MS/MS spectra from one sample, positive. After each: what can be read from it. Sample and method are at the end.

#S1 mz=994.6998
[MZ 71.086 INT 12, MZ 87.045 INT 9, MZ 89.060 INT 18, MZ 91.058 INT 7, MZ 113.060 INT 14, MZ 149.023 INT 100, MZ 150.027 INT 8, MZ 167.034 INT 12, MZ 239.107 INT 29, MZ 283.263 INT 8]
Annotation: Low-mass fragments fit 89.060 C4H9O2+, 87.045 C4H7O2+, 71.086 C5H11+. Commonly read as 89.060 (polyethylene glycol unit), though other structures fit. It comes off at 3402 s.

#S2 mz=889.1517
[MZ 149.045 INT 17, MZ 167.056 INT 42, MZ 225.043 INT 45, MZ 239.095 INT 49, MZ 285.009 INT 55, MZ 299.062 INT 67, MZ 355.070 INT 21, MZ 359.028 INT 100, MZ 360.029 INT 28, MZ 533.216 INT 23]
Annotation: Likely siloxane background ion. It comes off at 3402 s.

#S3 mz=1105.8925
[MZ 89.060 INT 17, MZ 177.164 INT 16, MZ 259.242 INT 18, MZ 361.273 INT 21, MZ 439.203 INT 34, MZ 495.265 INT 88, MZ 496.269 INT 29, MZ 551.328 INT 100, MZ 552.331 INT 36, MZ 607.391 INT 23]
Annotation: Low-mass fragments fit 89.060 C4H9O2+. Commonly read as 89.060 (polyethylene glycol unit), though other structures fit. It comes off at 3403 s.

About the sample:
Organism or sample type: Theonella swinhoei
Acquired on: Q Exactive
Sample metadata: strain: yellow chemotype
Title: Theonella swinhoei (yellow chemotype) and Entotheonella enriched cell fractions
